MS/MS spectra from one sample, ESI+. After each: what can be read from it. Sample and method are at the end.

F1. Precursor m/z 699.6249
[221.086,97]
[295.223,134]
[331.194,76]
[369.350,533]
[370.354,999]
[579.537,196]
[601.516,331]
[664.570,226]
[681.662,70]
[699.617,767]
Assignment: Candidate ion formulas, none certain: C41H83N2O6+ (score 0.09, explains 69%). Retention 519 s.

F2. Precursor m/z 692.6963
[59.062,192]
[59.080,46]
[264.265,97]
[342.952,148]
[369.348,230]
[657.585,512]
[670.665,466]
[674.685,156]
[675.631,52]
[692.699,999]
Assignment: Reads as inorganic or metal-containing ion. Confidence 0.65. Retention 546 s.

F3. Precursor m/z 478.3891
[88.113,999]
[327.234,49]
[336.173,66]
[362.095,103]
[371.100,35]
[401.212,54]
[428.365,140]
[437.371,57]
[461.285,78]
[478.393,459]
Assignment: By mass alone: 88.113 C5H14N+. Candidate ion formulas, none certain: C29H52NO4+ (score 0.18, explains 40%). Retention 325 s.

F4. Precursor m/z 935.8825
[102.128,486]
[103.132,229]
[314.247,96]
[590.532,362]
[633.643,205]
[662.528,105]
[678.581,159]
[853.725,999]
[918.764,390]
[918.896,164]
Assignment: Best ion formula, uncertain: C59H116NO6+. What was isolated is the M+1 isotope of that ion. Retention 626 s.

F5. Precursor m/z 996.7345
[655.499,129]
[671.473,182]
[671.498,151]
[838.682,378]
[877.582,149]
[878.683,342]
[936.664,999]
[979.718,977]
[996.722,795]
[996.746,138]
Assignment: Ion formula C54H103NNaO13+; adduct and structure open. Another ion of the same compound would help confirm this. Retention 491 s.

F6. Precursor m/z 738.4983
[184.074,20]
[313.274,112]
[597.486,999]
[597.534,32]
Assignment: Ion formula C41H73NO8P+; adduct and structure open. Retention 360 s.

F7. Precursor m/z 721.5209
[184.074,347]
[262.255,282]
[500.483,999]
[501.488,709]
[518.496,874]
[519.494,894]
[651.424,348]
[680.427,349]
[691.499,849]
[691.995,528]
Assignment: Best ion formula, uncertain: C39H75N2NaO6P+. Another ion of the same compound would help confirm this. Retention 315 s.

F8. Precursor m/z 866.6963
[184.073,139] C5H15NO4P+
[239.255,15]
[806.495,7]
[806.557,13]
[807.634,20]
[863.983,55]
[866.699,999] precursor
Assignment: Best ion formula, uncertain: C51H97NO7P+. Confidence 0.62. Retention 517 s.

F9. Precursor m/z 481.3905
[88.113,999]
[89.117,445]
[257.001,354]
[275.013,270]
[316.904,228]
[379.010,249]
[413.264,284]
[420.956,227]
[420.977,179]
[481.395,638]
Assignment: By mass alone: 88.113 C5H14N+. Retention 808 s.

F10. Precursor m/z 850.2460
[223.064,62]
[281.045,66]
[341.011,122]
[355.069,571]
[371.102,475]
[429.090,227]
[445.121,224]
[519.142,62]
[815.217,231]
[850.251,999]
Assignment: Reads as siloxane background ion. Confidence 0.95. Retention 374 s.

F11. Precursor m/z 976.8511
[102.128,12]
[116.146,15]
[267.267,24]
[603.533,184] C39H71O4+
[627.525,13]
[675.552,233] C42H75O6+
[677.570,44] C42H77O6+
[679.583,101]
[959.812,12]
[976.848,999] precursor
Assignment: Best ion formula, uncertain: C60H114NO8+. Retention 647 s.

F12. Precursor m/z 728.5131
[146.982,79] C2H5NaO4P+
[184.074,67]
[523.478,61]
[545.448,36]
[545.474,44]
[669.449,136] C35H67NaO8P+ (C3H9N lost)
[704.592,19]
[706.532,15]
[725.553,30]
[728.519,999] precursor
Assignment: Likely the lipid PC 30:0 (C38H76NO8P, [M+Na]+). Confidence 0.77. Retention 360 s.

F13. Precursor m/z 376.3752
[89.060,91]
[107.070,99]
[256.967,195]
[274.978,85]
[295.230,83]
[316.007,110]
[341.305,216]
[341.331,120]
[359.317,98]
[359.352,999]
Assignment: By mass alone: 107.070 C4H11O3+, 89.060 C4H9O2+. Retention 298 s.

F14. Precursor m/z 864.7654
[519.432,139]
[543.434,150]
[549.484,211]
[565.485,357] C35H65O5+
[577.516,335] C37H69O4+
[591.496,542] C37H67O5+
[597.485,160]
[619.528,134] C39H71O5+
[847.691,166]
[864.759,999] precursor
Assignment: Best ion formula, uncertain: C53H102NO7+. Retention 580 s.

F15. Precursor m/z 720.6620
[184.072,33]
[313.140,87]
[369.351,999] C27H45+
[391.285,97]
[579.508,30]
[579.538,341] C40H69NO+•
[661.601,127]
[720.659,472] precursor
Assignment: Ion formula C49H86NO2+; adduct and structure open. A better scan would help confirm this. Confidence 0.96. Retention 669 s.

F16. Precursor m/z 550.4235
[204.981,20]
[318.112,10]
[378.408,390] C26H52N+ (C3H9O6P lost)
[396.419,202] C26H54NO+ (C3H7O5P lost)
[476.375,24]
[490.259,75]
[505.400,19] C28H58O5P+ (CH3NO lost)
[532.409,66] C29H59NO5P+ (H2O lost)
[532.422,19]
[550.426,999] precursor
Assignment: Best ion formula, uncertain: C29H61NO6P+. A better scan would help confirm this. Confidence 0.72. Retention 337 s.

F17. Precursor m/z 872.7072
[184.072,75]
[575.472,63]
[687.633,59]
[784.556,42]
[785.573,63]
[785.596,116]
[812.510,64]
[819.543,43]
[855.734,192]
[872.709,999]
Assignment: Best ion formula, uncertain: C50H99NO8P+. Retention 547 s.

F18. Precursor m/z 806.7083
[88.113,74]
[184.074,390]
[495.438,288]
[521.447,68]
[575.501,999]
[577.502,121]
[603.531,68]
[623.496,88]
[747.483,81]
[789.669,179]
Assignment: Best ion formula, uncertain: C45H97N3O6P+. Retention 559 s.

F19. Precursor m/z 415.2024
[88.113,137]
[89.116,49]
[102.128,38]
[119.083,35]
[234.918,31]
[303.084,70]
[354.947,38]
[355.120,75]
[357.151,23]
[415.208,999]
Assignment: By mass alone: 102.128 C6H16N+, 88.113 C5H14N+. Retention 944 s.

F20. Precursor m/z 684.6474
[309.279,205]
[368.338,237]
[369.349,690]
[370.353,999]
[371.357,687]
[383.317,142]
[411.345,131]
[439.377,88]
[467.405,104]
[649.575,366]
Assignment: Best ion formula, uncertain: C42H86NO5+. Retention 556 s.

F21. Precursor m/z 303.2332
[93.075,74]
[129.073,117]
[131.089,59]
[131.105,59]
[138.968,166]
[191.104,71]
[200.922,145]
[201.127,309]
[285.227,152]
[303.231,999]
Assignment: Unassigned. Retention 556 s.

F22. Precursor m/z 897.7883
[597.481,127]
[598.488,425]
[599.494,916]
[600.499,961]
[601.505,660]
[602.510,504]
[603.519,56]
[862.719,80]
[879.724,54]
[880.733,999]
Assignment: Best ion formula, uncertain: C58H105O6+. Another ion of the same compound would help confirm this. Retention 595 s.

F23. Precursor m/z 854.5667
[184.074,161] C5H15NO4P+
[577.519,160] C37H69O4+
[836.615,6]
[837.547,21] C43H82O13P+ (NH3 lost)
[854.570,999] precursor
Assignment: Best ion formula, uncertain: C43H85NO13P+. Confidence 0.59. Retention 343 s.

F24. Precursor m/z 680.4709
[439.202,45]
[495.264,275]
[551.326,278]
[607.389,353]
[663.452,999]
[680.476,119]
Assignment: Candidate ion formulas, none certain: C35H70NO9S+ (score 0.16, explains 100%). Retention 878 s.

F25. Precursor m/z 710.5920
[263.232,34]
[267.270,88] C18H35O+
[337.275,143] C21H37O3+
[341.305,21]
[409.295,52] C24H41O5+
[413.326,150] C24H45O5+
[603.534,210] C39H71O4+ (C3H9NO3 lost)
[675.553,999] C42H75O6+ (H2O + NH3 lost)
[710.592,477] precursor
Assignment: Best ion formula, uncertain: C42H80NO7+. Retention 492 s.

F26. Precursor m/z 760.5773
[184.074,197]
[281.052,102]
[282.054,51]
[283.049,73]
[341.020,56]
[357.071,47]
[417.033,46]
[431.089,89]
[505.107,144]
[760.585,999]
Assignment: Ion formula C42H83NO8P+; adduct and structure open. A better scan would help confirm this. Retention 519 s.

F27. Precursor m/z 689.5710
[135.115,8]
[299.107,17]
[320.224,9]
[369.350,140]
[370.356,108]
[385.341,19]
[467.416,49]
[489.395,55] C29H54NaO4+
[672.584,87]
[689.569,999] precursor
Assignment: Best ion formula, uncertain: C41H78NaO6+. Retention 551 s.

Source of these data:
Source: Homo sapiens
Clinical group: control
Material: plasma
Data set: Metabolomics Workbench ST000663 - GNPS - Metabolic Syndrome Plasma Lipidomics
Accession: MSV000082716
